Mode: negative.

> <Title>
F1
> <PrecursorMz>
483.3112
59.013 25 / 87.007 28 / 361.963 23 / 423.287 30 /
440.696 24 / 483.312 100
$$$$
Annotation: Composition C30H43O5-; not identified further. This scan alone may not settle the call.

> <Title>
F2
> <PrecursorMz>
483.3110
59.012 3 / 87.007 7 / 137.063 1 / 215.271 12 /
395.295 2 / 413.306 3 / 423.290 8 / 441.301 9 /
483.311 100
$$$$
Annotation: Composition C30H43O5-; not identified further.

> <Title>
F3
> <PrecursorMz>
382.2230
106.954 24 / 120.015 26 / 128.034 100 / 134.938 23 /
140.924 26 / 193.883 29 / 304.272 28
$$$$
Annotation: Tentative composition C20H32NO6-. This scan alone may not settle the call. Some main peaks are unassigned, so the spectrum may be mixed.

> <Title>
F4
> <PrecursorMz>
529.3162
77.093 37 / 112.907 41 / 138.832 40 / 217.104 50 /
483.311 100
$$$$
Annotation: Tentative composition C31H45O7-.

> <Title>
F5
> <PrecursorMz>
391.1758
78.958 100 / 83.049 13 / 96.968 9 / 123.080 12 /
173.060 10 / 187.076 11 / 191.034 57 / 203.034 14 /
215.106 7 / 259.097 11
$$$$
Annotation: Tentative composition C21H27O7-.

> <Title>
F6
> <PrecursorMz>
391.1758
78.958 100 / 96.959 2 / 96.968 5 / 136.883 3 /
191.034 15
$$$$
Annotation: Composition C21H27O7-; not identified further. This scan alone may not settle the call. Some main peaks are unassigned, so the spectrum may be mixed.

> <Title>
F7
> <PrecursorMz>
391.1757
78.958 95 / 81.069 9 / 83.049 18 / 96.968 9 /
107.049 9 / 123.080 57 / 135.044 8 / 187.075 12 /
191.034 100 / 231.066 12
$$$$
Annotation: Composition C21H27O7-; not identified further.

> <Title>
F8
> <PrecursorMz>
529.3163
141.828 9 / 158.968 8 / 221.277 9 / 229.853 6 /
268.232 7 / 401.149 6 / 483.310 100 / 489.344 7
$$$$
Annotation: Tentative composition C31H45O7-.

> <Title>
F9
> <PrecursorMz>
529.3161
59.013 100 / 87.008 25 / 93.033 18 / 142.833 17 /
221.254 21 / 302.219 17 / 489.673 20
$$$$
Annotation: Composition C31H45O7-; not identified further. Another ion of the same compound would help confirm this.

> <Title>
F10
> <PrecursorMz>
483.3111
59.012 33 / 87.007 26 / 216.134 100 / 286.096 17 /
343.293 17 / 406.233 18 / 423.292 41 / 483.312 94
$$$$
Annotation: Composition C30H43O5-; not identified further. This scan alone may not settle the call. Some main peaks are unassigned, so the spectrum may be mixed.

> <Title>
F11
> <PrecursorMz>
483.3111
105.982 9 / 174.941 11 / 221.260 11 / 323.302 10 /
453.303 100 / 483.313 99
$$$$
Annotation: Tentative composition C30H43O5-.

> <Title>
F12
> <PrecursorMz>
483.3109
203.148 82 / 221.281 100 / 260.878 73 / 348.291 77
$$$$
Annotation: Composition C30H43O5-; not identified further. This scan alone may not settle the call. Some main peaks are unassigned, so the spectrum may be mixed.

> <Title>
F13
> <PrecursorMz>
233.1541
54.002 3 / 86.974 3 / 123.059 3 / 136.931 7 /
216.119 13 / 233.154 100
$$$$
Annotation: Tentative composition C15H21O2-.

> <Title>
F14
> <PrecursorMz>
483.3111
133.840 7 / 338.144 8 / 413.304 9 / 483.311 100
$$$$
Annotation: Tentative composition C30H43O5-.

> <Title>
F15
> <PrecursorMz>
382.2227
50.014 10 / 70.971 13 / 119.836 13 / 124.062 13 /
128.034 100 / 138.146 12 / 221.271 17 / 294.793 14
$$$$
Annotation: Tentative composition C20H32NO6-. This scan alone may not settle the call.

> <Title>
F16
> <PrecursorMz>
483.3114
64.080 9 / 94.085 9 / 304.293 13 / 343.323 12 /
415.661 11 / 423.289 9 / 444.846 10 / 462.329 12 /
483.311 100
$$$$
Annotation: Composition C30H43O5-; not identified further. This scan alone may not settle the call.

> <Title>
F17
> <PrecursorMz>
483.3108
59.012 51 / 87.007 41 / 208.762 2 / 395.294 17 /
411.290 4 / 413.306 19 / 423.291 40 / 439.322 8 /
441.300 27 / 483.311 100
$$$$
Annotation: Composition C30H43O5-; not identified further.

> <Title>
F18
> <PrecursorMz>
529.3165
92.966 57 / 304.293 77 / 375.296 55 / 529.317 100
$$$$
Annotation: Composition C31H45O7-; not identified further. This scan alone may not settle the call. Some main peaks are unassigned, so the spectrum may be mixed.

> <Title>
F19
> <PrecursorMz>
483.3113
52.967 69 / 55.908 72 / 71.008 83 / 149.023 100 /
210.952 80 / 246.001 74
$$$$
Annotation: Composition C30H43O5-; not identified further. This scan alone may not settle the call. Some main peaks are unassigned, so the spectrum may be mixed.

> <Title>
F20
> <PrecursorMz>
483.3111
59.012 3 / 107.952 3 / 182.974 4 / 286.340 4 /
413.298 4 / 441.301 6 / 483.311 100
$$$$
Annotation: Composition C30H43O5-; not identified further. This scan alone may not settle the call.

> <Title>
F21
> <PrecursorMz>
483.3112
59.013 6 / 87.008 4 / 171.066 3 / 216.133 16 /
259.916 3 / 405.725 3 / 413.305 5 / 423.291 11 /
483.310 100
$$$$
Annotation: Composition C30H43O5-; not identified further. This scan alone may not settle the call.

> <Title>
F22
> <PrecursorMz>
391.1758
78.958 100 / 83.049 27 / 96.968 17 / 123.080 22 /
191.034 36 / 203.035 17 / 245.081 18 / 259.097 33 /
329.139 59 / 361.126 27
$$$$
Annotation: Tentative composition C21H27O7-.

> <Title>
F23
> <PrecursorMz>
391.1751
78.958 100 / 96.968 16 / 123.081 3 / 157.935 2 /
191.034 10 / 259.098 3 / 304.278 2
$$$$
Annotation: Tentative composition C21H27O7-. Some main peaks are unassigned, so the spectrum may be mixed.

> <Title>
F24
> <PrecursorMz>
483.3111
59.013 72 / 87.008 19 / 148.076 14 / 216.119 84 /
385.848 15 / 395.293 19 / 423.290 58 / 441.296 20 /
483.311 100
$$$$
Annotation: Composition C30H43O5-; not identified further. This scan alone may not settle the call.

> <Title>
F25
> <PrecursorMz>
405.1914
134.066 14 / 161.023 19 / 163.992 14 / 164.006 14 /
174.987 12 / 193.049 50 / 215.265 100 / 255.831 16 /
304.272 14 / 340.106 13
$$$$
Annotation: Composition C22H29O7-; not identified further. This scan alone may not settle the call. Some main peaks are unassigned, so the spectrum may be mixed.

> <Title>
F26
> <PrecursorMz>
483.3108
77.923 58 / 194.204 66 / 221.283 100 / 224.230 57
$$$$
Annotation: Composition C30H43O5-; not identified further. This scan alone may not settle the call. Some main peaks are unassigned, so the spectrum may be mixed.

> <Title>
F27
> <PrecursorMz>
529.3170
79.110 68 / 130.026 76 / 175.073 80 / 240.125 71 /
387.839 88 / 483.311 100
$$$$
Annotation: Tentative composition C31H45O7-. Some main peaks are unassigned, so the spectrum may be mixed.

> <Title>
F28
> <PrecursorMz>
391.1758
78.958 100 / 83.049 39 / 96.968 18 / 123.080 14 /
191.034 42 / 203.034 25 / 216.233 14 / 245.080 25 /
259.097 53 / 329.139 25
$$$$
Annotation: Tentative composition C21H27O7-.

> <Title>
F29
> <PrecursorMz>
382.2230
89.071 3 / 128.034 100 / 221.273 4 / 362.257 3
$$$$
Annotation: Tentative composition C20H32NO6-. This scan alone may not settle the call.

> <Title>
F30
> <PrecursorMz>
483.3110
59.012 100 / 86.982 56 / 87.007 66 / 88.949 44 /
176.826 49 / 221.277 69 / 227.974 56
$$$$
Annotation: Composition C30H43O5-; not identified further. This scan alone may not settle the call. Some main peaks are unassigned, so the spectrum may be mixed.

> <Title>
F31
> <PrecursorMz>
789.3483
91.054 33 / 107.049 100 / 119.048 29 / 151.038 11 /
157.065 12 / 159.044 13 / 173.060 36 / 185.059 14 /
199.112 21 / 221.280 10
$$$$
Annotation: Tentative composition C44H53O13-. This scan alone may not settle the call.

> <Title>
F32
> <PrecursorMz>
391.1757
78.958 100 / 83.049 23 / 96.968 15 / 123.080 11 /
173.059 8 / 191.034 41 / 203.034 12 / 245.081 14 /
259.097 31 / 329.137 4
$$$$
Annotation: Tentative composition C21H27O7-.

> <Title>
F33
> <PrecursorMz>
529.3179
74.053 5 / 76.994 4 / 221.267 6 / 342.772 5 /
435.172 5 / 483.311 100 = C30H43O5- (CH2O2 lost)
$$$$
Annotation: Tentative composition C31H45O7-.

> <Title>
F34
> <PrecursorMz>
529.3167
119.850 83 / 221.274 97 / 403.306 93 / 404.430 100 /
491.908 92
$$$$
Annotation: Tentative composition C31H45O7-. Some main peaks are unassigned, so the spectrum may be mixed.
